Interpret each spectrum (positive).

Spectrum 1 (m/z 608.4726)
171.1379=89 "C10H19O2+"
199.1693=4 "C12H23O2+"
227.2004=100 "C14H27O2+"
461.2290=9
462.2367=10
548.2733=59
Interpretation: Tentatively CCCCCCCCCCCC(=O)OCCOCCOCCOCCOCCOCCOC(=O)CCCCCCC or a related isomer (C32H62O9, [M+NH4]+). Estimated probability 0.58. Observed at 11.7 min.
Possible structures for C32H62O9 [M+NH4]+ (probability): CCCCCCCCCCCC(=O)OCCOCCOCCOCCOCCOCCOC(=O)CCCCCCC 0.58; CCCCCCCCCCCC(=O)OCCOCCOCCOCCOCCOCCOC(=O)C(CC)CCCC 0.05; other 0.37

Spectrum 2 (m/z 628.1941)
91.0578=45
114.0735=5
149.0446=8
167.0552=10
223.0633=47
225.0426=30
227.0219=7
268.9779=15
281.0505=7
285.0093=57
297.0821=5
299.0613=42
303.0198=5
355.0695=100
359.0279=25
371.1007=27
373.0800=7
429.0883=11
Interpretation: Reads as siloxane background ion. Estimated probability 0.95. Observed at 11.5 min.

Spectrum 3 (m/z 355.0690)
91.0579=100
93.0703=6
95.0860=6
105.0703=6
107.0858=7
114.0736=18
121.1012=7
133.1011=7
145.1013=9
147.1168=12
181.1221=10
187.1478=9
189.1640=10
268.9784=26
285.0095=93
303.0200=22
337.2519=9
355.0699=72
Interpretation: Low-mass fragments fit 147.1168 C11H15+, 107.0858 C8H11+, 105.0703 C8H9+, 95.0860 C7H11+, 93.0703 C7H9+. Observed at 11.4 min.

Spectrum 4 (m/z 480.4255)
89.0602=59
107.0706=5 "C4H11O3+"
133.0860=32
151.0966=6 "C6H15O4+"
177.1124=7
195.1227=100 "C8H19O5+"
255.2315=9 "C16H31O2+"
269.2474=12
Interpretation: Best ion formula, uncertain: C26H58NO6+. Estimated probability 0.50. Observed at 11.2 min.
Possible structures for C26H54O6 [M+NH4]+ (probability): 2-[2-[2-[2-(2-hexadecoxyethoxy)ethoxy]ethoxy]ethoxy]ethanol, CCCCCCCCCCCCCCCCOCCOCCOCCOCCOCCO 0.10; other 0.90

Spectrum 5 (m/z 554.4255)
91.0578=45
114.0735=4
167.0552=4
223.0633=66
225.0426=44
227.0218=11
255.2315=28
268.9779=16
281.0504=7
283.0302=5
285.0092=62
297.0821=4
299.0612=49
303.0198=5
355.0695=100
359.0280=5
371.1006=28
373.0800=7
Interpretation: Reads as siloxane background ion. Estimated probability 0.95. Observed at 11.1 min.

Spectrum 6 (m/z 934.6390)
83.0497=18 "C5H7O+"
107.0495=26 "C7H7O+ hydroxybenzyl"
149.0598=18 "C9H9O2+"
163.1117=48 "C11H15O+"
219.1743=50 "C15H23O+ (*Cc1cc(C(C)(C)C)c(O)c(C(C)(C)C)c1)"
259.1694=9 "C17H23O2+"
260.1724=8
267.1223=6 "C14H19O5+"
415.1749=100 "C23H27O7+"
471.2378=65 "C27H35O7+"
527.3004=66 "C31H43O7+"
563.2275=22
581.2383=18 "C32H37O10+"
583.3630=7 "C35H51O7+"
619.2900=16
637.3011=11 "C36H45O10+"
675.3522=13
731.4172=11
Interpretation: [M+NH4]+ of C56H84O10, probably CC(C)(C)c1cc(CCC(=O)OCC(CO)(COC(=O)CCc2cc(C(C)(C)C)c(O)c(C(C)(C)C)c2)COC(=O)CCc2cc(C(C)(C)C)c(O)c(C(C)(C)C)c2)cc(C(C)(C)C)c1O. Estimated probability 0.74. Observed at 11.7 min.
Possible structures for C56H84O10 [M+NH4]+ (probability): CC(C)(C)c1cc(CCC(=O)OCC(CO)(COC(=O)CCc2cc(C(C)(C)C)c(O)c(C(C)(C)C)c2)COC(=O)CCc2cc(C(C)(C)C)c(O)c(C(C)(C)C)c2)cc(C(C)(C)C)c1O 0.74; other 0.26

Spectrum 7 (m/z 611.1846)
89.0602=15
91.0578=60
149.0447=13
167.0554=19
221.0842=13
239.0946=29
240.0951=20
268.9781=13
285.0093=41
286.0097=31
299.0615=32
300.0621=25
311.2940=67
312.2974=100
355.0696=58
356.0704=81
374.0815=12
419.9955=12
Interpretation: Low-mass fragments fit 149.0447 C5H9O5+, 89.0602 C4H9O2+. Observed at 11.8 min.

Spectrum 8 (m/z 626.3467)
105.0702=55 "C8H9+"
117.0549=100 "C5H9O3+"
161.0808=5 "C7H13O4+"
249.1274=5 "C18H17O+"
255.2319=6 "C16H31O2+"
301.1591=5 "C22H21O+"
327.1737=6 "C24H23O+"
401.1952=7 "C23H29O6+"
405.2210=18 "C30H29O+"
505.2583=16 "C31H37O6+ (loss of C8H11N)"
Interpretation: Best ion formula, uncertain: C39H48NO6+. Estimated probability 0.72. Observed at 11.1 min.

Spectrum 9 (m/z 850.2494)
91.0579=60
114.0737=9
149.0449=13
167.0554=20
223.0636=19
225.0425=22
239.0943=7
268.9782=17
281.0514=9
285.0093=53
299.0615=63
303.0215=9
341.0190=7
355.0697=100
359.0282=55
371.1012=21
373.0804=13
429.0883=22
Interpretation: Reads as siloxane background ion. Estimated probability 0.95. Observed at 11.5 min.

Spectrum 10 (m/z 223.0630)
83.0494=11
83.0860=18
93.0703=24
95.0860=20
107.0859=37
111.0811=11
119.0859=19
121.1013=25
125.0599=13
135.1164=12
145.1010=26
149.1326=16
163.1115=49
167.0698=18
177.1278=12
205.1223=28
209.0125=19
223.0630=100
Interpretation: Low-mass fragments fit 119.0859 C9H11+, 107.0859 C8H11+, 95.0860 C7H11+, 93.0703 C7H9+, 83.0860 C6H11+, 83.0494 C5H7O+. Observed at 11.2 min.

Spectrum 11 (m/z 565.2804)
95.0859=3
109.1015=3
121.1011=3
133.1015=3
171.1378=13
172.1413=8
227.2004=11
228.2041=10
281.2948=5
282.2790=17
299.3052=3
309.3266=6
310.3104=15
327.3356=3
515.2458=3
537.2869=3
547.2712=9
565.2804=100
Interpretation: Neutral losses: H2O to 547.2712, CO to 537.2869. Low-mass fragments fit 171.1378 C10H19O2+, 109.1015 C8H13+, 95.0859 C7H11+. Formula candidates: C21H45N2O15+, score 0.33. Observed at 11.7 min.

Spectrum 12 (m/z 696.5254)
171.1379=99 "C10H19O2+"
199.1690=8 "C12H23O2+"
227.2004=100 "C14H27O2+"
309.2783=15 "C20H37O2+"
Interpretation: Tentatively CCCCCCCCCCCC(=O)OCCOCCOCCOCCOCCOCCOCCOCCOC(=O)CCCCCCC or a related isomer (C36H70O11, [M+NH4]+). Estimated probability 0.60. Observed at 11.6 min.
Possible structures for C36H70O11 [M+NH4]+ (probability): CCCCCCCCCCCC(=O)OCCOCCOCCOCCOCCOCCOCCOCCOC(=O)CCCCCCC 0.60; CCCCCCCCCCCC(=O)OCCOCCOCCOCCOCCOCCOCCOCCOC(=O)C(CC)CCCC 0.13; other 0.27

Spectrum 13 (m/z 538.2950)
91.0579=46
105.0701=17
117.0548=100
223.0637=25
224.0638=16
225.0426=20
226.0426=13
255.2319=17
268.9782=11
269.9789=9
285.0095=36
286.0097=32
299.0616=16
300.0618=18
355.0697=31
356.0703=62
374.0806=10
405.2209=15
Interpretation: Low-mass fragments fit 117.0548 C5H9O3+, 105.0701 C8H9+. Observed at 11.2 min.

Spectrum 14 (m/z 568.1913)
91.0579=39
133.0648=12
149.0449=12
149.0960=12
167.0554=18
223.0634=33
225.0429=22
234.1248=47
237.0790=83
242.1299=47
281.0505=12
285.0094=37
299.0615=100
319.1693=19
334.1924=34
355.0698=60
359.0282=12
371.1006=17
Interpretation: Low-mass fragments fit 149.0449 C5H9O5+. Observed at 11.7 min.

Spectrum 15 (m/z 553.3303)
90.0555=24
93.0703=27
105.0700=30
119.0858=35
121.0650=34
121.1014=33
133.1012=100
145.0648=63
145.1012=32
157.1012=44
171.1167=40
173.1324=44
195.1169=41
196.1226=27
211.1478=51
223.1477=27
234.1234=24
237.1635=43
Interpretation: Low-mass fragments fit 173.1324 C13H17+, 171.1167 C13H15+, 157.1012 C12H13+, 121.0650 C8H9O+, 119.0858 C9H11+, 105.0700 C8H9+, 93.0703 C7H9+, 90.0555 C3H8NO2+. Observed at 11.7 min.

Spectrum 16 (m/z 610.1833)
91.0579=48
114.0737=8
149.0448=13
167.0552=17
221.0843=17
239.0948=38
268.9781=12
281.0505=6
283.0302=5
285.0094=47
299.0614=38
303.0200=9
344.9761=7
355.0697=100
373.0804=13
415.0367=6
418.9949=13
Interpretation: Reads as siloxane background ion. Estimated probability 0.95. Observed at 11.5 min.

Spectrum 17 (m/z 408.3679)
85.1017=14 "C6H13+"
89.0602=100
107.0708=5 "C4H11O3+"
117.0548=7 "C5H9O3+"
133.0860=44
151.0965=9 "C6H15O4+"
177.1122=8
195.1227=48 "C8H19O5+"
391.3417=23 "C22H47O5+ (loss of NH3)"
Interpretation: Tentatively 2-[2-[2-(2-tetradecoxyethoxy)ethoxy]ethoxy]ethanol, CCCCCCCCCCCCCCOCCOCCOCCOCCO or a related isomer (C22H46O5, [M+NH4]+). Estimated probability 0.69. Observed at 11.2 min.
Possible structures for C22H46O5 [M+NH4]+ (probability): 2-[2-[2-(2-tetradecoxyethoxy)ethoxy]ethoxy]ethanol, CCCCCCCCCCCCCCOCCOCCOCCOCCO 0.69; other 0.31

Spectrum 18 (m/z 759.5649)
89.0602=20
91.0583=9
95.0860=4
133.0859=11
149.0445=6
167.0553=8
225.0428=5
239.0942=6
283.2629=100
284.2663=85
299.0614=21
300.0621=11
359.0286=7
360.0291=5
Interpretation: Low-mass fragments fit 149.0445 C5H9O5+, 89.0602 C4H9O2+. Observed at 11.3 min.

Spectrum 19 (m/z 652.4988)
171.1379=91 "C10H19O2+"
199.1694=7 "C12H23O2+"
227.2004=100 "C14H27O2+"
309.2785=12 "C20H37O2+"
Interpretation: Tentatively CCCCCCCCCCCC(=O)OCCOCCOCCOCCOCCOCCOCCOC(=O)CCCCCCC or a related isomer (C34H66O10, [M+NH4]+). Estimated probability 0.52. Observed at 11.6 min.
Possible structures for C34H66O10 [M+NH4]+ (probability): CCCCCCCCCCCC(=O)OCCOCCOCCOCCOCCOCCOCCOC(=O)CCCCCCC 0.52; CCCCCCCCCCCC(=O)OCCOCCOCCOCCOCCOCCOCCOC(=O)C(CC)CCCC 0.21; other 0.27

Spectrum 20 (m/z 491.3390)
250.0625=20 "C12H13NO3P+"
306.1251=45 "C16H21NO3P+ (loss of C12H27N)"
362.1877=100 "C20H29NO3P+ (loss of C8H19N)"
418.2502=47 "C24H37NO3P+ (loss of C4H11N)"
474.3129=28 "C28H45NO3P+ (loss of NH3)"
Interpretation: Best ion formula, uncertain: C28H48N2O3P+. This ion alone may not settle the call. Estimated probability 0.70. Observed at 11.2 min.

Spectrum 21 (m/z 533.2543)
471.2545=3 "C32H31N4+ (loss of CH2O3)"
487.2520=4
500.2205=11 "C32H28N4O2+•"
505.2601=4 "C32H33N4O2+ (loss of CO)"
515.2440=81 "C33H31N4O2+ (loss of H2O)"
533.2544=100 "C33H33N4O3+ (precursor)"
Interpretation: Ion C33H33N4O3+, likely [M+H]+ of C33H32N4O3; structure open. Estimated probability 0.81. Observed at 11.3 min.

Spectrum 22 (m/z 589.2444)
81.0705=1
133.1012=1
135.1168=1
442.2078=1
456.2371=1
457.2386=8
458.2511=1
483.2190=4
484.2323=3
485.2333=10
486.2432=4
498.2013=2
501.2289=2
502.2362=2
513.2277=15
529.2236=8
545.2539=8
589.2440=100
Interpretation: Neutral losses: C2H4O2 to 529.2236. Low-mass fragments fit 135.1168 C10H15+. Observed at 11.3 min.

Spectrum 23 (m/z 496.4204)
85.1017=12 "C6H13+"
87.0444=4 "C4H7O2+"
89.0602=100
95.0859=5 "C7H11+"
133.0859=63
177.1121=14
236.2370=12 "C16H30N+"
239.1486=6 "C10H23O6+"
283.1749=28 "C12H27O7+"
479.3935=10 "C26H55O7+ (loss of NH3)"
Interpretation: Ion C26H58NO7+, likely [M+NH4]+ of C26H54O7; structure open. Estimated probability 0.88. Observed at 11.2 min.
Possible structures for C26H54O7 [M+NH4]+ (probability): 3,6,9,12,15,18-Hexaoxadotriacontan-1-ol, CCCCCCCCCCCCCCOCCOCCOCCOCCOCCOCCO 0.30; CCCCCCCCCCCCC(C)OCCOCCOCCOCCOCCOCCO (in silico) 0.07; other 0.63

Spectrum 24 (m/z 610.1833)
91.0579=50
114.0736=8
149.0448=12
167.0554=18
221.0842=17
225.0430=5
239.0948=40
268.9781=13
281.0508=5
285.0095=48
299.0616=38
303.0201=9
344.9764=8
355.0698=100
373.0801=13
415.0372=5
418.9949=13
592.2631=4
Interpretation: Reads as siloxane background ion. Estimated probability 0.95. Observed at 11.1 min.

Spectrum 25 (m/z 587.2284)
95.0859=1 "C7H11+"
331.1732=1
440.2005=1 "C32H26NO+ (loss of C3H5N3O4)"
454.2150=1
455.2229=10
456.2316=2 "C33H30NO+ (loss of C2HN3O4)"
481.2039=5
482.2090=4
483.2179=11
484.2271=4 "C34H30NO2+ (loss of CHN3O3)"
487.2116=1 "C31H27N4O2+ (loss of C4H4O3)"
496.1900=4 "C34H26NO3+ (loss of CH5N3O2)"
499.2123=2 "C32H27N4O2+ (loss of C3H4O3)"
500.2196=2
511.2126=18 "C33H27N4O2+ (loss of C2H4O3)"
527.2080=9 "C33H27N4O3+ (loss of C2H4O2)"
543.2385=8 "C34H31N4O3+ (loss of CO2)"
587.2286=100 "C35H31N4O5+ (precursor)"
Interpretation: Ion C35H31N4O5+, likely [M+H]+ of C35H30N4O5; structure open. Class: Tetrapyrroles and derivatives. Estimated probability 0.74. Observed at 11.3 min.
Possible structures for C35H30N4O5 [M+H]+ (probability): C=CC1=C(C)c2cc3[nH]c(c(C=CC(=O)O)c3C)c3c4nc(cc5[nH]c(cc1n2)c(C)c5C=C)C(C)=C4C(=O)C3C(=O)OC 0.44; other 0.56

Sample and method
Source given for the study: environmental samples
Instrument: Q Exactive
Preparation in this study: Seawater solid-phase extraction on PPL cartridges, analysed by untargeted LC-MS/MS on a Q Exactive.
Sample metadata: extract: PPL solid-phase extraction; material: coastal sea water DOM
Data set: Coastla Survey from Algoa Bay South Africa
Tags: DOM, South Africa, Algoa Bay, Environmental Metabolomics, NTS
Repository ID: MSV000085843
